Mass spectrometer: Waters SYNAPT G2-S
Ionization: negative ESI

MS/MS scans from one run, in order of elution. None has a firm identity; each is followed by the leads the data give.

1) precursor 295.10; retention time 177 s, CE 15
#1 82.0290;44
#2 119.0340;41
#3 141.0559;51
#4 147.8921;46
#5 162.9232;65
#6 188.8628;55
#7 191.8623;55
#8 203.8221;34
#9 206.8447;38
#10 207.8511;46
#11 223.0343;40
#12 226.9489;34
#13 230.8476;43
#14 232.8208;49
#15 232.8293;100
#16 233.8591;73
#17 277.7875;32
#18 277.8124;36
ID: Unassigned.

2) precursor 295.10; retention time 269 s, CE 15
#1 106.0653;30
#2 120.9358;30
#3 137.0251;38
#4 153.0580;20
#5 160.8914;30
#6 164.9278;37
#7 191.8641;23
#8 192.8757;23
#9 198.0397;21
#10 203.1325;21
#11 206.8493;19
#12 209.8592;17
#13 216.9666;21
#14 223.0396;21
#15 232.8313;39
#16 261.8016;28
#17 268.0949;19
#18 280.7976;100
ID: No annotation.

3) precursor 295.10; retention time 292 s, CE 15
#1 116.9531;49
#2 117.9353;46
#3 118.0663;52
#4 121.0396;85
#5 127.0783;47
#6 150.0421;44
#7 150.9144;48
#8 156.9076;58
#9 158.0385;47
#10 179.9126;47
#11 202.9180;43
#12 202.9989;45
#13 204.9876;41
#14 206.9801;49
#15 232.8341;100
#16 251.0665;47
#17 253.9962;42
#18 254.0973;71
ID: Unknown.

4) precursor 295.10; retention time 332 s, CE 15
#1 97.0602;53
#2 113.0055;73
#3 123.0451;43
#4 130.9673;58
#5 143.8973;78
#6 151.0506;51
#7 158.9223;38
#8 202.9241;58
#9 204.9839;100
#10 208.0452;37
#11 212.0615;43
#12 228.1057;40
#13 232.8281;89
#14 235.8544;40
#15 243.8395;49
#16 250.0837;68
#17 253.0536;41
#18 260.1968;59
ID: No confident match or formula.

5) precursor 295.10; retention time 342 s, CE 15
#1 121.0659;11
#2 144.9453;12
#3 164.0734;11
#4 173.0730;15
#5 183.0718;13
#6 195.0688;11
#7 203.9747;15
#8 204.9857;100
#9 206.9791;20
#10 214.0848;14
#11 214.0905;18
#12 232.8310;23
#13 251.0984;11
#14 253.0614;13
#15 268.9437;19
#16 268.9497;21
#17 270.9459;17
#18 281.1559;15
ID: No annotation.

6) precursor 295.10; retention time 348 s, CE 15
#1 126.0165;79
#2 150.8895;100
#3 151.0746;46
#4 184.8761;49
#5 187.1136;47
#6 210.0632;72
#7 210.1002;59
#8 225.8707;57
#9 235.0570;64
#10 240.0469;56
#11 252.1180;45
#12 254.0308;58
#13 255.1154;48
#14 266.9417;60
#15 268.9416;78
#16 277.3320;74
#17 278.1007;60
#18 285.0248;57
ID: No confident match or formula.

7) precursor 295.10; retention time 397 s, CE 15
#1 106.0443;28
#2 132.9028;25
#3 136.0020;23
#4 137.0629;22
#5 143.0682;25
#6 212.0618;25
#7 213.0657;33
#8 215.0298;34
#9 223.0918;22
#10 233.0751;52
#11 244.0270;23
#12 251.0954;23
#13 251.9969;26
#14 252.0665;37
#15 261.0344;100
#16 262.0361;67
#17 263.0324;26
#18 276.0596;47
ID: No confident match or formula.

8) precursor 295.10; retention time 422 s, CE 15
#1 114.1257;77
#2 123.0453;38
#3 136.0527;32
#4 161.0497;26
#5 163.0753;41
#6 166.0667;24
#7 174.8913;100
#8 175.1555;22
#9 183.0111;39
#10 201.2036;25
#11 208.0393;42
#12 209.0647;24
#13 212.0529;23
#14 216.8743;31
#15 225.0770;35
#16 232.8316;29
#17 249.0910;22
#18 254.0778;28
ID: Unknown.

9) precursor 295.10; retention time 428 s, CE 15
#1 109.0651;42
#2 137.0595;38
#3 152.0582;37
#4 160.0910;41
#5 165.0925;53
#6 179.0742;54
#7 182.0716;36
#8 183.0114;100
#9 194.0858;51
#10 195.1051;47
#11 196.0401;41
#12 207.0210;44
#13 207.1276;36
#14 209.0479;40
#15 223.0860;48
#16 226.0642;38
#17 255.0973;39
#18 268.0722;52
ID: No annotation.

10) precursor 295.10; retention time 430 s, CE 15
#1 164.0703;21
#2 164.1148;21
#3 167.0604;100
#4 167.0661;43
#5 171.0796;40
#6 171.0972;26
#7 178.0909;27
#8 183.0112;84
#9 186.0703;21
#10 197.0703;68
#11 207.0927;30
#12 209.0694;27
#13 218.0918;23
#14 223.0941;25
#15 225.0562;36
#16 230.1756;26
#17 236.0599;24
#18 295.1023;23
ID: Unknown.

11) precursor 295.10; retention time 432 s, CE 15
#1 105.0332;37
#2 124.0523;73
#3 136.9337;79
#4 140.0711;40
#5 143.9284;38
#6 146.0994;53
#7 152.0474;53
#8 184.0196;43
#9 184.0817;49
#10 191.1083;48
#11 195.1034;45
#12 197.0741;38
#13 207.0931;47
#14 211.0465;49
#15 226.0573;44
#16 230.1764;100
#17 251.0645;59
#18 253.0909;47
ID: Unassigned.

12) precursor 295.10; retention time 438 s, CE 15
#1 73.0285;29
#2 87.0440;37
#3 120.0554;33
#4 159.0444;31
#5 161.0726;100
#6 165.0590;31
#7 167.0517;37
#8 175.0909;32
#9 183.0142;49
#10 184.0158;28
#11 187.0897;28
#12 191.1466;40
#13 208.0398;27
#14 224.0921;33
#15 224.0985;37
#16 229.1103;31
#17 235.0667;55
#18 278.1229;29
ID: Not annotated.

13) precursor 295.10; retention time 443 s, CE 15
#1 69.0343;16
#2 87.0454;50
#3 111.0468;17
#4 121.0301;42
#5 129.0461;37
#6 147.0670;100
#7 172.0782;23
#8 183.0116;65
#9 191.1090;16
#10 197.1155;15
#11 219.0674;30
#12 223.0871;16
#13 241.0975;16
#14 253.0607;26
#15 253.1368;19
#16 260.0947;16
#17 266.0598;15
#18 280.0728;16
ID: No annotation.

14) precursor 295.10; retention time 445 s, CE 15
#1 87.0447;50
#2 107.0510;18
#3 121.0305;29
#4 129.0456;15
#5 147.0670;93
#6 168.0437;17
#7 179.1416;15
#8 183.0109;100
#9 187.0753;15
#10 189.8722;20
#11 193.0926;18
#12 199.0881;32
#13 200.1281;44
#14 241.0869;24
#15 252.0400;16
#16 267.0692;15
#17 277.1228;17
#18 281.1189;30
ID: Unassigned.

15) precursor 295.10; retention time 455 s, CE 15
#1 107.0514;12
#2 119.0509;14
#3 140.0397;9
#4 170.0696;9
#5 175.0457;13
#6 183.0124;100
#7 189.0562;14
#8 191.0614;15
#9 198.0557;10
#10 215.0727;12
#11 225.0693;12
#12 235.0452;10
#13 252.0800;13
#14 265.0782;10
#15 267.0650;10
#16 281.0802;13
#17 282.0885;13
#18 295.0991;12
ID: Unknown.

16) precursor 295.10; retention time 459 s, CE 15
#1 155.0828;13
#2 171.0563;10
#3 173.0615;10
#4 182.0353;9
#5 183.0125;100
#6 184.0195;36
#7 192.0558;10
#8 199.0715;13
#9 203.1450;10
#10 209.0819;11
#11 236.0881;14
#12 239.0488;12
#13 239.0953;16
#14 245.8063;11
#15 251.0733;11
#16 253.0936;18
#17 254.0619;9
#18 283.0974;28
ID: No confident match or formula.

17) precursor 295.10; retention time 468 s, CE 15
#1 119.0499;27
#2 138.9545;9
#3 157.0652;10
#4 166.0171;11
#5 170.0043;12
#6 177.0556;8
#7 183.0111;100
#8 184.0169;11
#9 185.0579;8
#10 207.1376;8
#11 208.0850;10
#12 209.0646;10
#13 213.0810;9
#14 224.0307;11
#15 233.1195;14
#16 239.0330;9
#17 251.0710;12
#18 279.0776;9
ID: Unknown.

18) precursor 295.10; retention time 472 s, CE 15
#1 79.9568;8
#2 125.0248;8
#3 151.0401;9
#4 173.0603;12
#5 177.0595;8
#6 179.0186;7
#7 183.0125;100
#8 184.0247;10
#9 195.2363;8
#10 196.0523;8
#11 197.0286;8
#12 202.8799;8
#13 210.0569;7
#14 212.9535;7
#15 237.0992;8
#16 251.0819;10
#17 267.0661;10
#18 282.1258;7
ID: Unknown.

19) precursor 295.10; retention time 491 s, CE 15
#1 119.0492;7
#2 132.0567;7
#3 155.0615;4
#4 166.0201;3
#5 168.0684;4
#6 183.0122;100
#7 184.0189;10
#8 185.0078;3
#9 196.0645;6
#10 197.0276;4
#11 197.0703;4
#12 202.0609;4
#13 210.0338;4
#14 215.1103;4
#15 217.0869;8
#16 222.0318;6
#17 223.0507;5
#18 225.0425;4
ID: No confident match or formula.

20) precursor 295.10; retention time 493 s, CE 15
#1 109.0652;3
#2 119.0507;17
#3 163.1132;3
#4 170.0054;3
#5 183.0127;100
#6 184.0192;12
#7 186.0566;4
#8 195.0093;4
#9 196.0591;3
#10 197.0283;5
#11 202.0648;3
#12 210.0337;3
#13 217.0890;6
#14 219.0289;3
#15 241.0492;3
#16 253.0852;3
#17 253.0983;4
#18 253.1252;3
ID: Unassigned.

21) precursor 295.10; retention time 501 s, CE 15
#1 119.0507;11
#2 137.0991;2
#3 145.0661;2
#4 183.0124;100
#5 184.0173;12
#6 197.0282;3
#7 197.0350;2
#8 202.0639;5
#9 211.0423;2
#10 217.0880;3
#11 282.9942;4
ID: No confident match or formula.

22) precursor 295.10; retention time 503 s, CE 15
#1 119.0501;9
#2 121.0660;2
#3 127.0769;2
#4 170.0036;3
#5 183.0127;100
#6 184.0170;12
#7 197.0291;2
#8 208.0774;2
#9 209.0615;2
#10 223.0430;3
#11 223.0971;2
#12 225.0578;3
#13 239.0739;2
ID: Not annotated.

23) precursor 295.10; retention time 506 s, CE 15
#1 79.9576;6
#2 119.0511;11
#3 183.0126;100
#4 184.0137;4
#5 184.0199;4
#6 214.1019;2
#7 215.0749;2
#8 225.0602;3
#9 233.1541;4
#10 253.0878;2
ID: Not annotated.

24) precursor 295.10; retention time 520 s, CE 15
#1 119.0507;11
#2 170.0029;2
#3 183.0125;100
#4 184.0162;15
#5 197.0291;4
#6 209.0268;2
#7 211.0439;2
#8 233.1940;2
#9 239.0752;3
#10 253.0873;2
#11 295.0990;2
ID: No confident match or formula.

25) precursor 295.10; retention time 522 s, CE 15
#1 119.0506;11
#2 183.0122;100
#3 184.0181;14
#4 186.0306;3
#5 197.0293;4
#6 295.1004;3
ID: Unknown.
